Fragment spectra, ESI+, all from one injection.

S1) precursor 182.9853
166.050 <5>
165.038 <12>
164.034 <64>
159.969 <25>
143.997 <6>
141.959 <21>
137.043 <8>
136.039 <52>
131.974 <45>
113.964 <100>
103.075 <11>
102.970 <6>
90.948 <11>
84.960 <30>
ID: Likely inorganic or metal-containing ion. Retention 0.7 min.

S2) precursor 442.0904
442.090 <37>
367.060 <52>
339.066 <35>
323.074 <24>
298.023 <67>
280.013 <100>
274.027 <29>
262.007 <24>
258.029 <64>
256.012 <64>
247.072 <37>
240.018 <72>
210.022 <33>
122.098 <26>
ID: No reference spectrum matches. No formula scored well. Precursor loses C2H5NO2 to 367.060. Retention 0.7 min.

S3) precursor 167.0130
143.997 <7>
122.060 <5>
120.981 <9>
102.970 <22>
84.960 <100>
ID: Likely inorganic or metal-containing ion. Retention 0.7 min.

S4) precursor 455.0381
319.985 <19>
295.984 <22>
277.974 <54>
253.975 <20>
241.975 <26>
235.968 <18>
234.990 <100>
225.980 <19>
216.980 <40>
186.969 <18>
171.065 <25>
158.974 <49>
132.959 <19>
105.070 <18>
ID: Likely inorganic or metal-containing ion. Retention 0.8 min.

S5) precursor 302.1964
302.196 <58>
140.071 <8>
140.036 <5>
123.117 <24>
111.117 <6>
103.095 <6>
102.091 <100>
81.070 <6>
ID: Tentatively CC1(C)CC(OC(=O)CCC(=O)O)CC(C)(C)N1CCO (C15H27NO5, [M+H]+). Retention 0.8 min.
Ranked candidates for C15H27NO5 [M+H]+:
- 0.64 CC1(C)CC(OC(=O)CCC(=O)O)CC(C)(C)N1CCO
- 0.05 CC1(C)CC(O)CC(C)(C)N1CCOC(=O)CCC(=O)O
- 0.04 CCON1C(C)(C)CC(OC(=O)CCC(=O)O)CC1(C)C
- 0.03 CC(O)N1C(C)(C)CC(OC(=O)CCC(=O)O)CC1(C)C
- 0.24 none of these
Assigned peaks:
- 81.070 = C6H9+
- 102.091 = C5H12NO+
- 111.117 = C8H15+ (loss of C7H13NO5)
- 123.117 = C9H15+ (loss of C6H13NO5)
- 140.071 = C7H10NO2+ (loss of C8H18O3)
- 302.196 = C15H28NO5+ (precursor)

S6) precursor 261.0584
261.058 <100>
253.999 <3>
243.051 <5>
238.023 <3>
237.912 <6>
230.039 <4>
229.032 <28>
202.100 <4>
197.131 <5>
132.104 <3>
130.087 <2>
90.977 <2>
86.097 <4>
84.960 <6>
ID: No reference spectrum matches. No formula scored well. Precursor loses CH4O to 229.032. Retention 0.8 min.

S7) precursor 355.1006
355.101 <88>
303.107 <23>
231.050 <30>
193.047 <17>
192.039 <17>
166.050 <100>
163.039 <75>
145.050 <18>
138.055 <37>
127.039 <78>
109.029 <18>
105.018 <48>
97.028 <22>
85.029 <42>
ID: Likely formula C14H20O9 ([M+Na]+, ion C14H20NaO9+). Likely class: Organooxygen compounds. This scan alone may not settle the call. Retention 0.7 min.
Ranked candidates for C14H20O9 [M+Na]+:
- 0.08 Leonuriside A, COc1cc(O)cc(OC)c1OC1OC(CO)C(O)C(O)C1O
- 0.05 Koaburaside, COc1cc(OC2OC(CO)C(O)C(O)C2O)cc(OC)c1O
- 0.87 none of these
Assigned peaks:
- 85.029 = C4H5O2+
- 97.028 = C5H5O2+
- 105.018 = C3H5O4+
- 109.029 = C6H5O2+
- 127.039 = C6H7O3+
- 145.050 = C6H9O4+
- 163.039 = C9H7O3+ (loss of C5H13NaO6)
- 192.039 = C8H9NaO4+•
- 193.047 = C8H10NaO4+ (loss of C6H10O5)
- 231.050 = C9H11O7+ (loss of C5H9NaO2)
- 355.101 = C14H20NaO9+ (precursor)

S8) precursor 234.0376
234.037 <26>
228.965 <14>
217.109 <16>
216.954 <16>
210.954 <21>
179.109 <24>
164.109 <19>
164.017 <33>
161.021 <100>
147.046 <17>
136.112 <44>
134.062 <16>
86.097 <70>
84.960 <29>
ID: The ion is C9H9NNaO5+. This ion alone may not settle the call. Much of the strong signal is not assigned to this ion. Retention 0.7 min.

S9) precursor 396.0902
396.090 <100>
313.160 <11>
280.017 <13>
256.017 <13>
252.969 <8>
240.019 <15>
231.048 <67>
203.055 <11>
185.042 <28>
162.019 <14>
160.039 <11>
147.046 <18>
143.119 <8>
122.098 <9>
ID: [M+Na]+ of C15H19NO10; a weak lead is DIMBOA + O-Hex, COc1ccc2c(c1)OC(OC1OC(CO)C(O)C(O)C1O)C(=O)N2O or something close to it. This scan alone may not settle the call. Retention 0.8 min.
Ranked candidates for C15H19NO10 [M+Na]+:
- 0.58 DIMBOA + O-Hex, COc1ccc2c(c1)OC(OC1OC(CO)C(O)C(O)C1O)C(=O)N2O
- 0.05 COc1ccc2c(c1)OC(O)C(=O)N2OC1OC(CO)C(O)C(O)C1O
- 0.37 none of these
Assigned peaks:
- 122.098 = C8H12N+
- 160.039 = C9H6NO2+
- 185.042 = C6H10NaO5+
- 203.055 = C8H11O6+ (loss of C7H8NNaO4)
- 231.048 = C7H12NaO7+ (loss of C8H7NO3)
- 396.090 = C15H19NNaO10+ (precursor)

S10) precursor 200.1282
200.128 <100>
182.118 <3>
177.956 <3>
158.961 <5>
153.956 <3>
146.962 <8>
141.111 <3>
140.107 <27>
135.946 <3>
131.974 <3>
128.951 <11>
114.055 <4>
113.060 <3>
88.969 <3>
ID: Likely formula C10H17NO3 ([M+H]+, ion C10H18NO3+). Retention 0.7 min.

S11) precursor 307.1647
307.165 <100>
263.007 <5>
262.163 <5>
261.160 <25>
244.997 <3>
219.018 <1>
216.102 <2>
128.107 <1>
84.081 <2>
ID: Likely calcium adduct ion: CaC10H27N4O4+. Retention 0.7 min.

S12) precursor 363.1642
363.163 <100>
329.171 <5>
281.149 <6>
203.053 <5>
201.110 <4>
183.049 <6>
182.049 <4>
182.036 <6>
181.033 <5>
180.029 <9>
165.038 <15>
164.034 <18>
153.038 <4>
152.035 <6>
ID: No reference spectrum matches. No formula scored well. Precursor loses C6H10O5 to 201.110. Retention 0.8 min.

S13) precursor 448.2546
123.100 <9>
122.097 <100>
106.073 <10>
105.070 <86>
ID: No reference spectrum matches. No formula scored well. Fragments with one fitting formula: 122.097 C8H12N+, 105.070 C8H9+. Retention 0.7 min.

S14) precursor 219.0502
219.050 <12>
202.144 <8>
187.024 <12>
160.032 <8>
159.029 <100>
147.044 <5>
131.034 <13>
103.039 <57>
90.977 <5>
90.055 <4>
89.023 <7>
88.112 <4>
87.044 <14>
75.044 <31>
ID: Likely formula C8H10O7 ([M+H]+, ion C8H11O7+). Retention 0.7 min.
Assigned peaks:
- 75.044 = C3H7O2+ (loss of C5H4O5)
- 87.044 = C4H7O2+ (loss of C4H4O5)
- 89.023 = C3H5O3+ (loss of C5H6O4)
- 103.039 = C4H7O3+ (loss of C4H4O4)
- 131.034 = C5H7O4+ (loss of C3H4O3)
- 159.029 = C6H7O5+ (loss of C2H4O2)
- 187.024 = C7H7O6+ (loss of CH4O)
- 219.050 = C8H11O7+ (precursor)

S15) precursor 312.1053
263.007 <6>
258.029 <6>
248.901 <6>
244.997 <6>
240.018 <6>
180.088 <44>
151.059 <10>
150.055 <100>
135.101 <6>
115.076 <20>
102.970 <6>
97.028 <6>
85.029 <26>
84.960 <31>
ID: Tentative composition C14H18NO7+. Retention 0.6 min.
Assigned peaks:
- 85.029 = C4H5O2+
- 97.028 = C5H5O2+
- 115.076 = C6H11O2+ (loss of C8H7NO5)
- 150.055 = C8H8NO2+ (loss of C6H10O5)

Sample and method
Organism: Zea mays
Instrument: Q-Exactive
Preparation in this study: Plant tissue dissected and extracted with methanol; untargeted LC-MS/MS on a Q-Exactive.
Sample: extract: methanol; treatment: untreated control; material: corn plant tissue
Title: Corn-Bacillus Interaction V
Keywords: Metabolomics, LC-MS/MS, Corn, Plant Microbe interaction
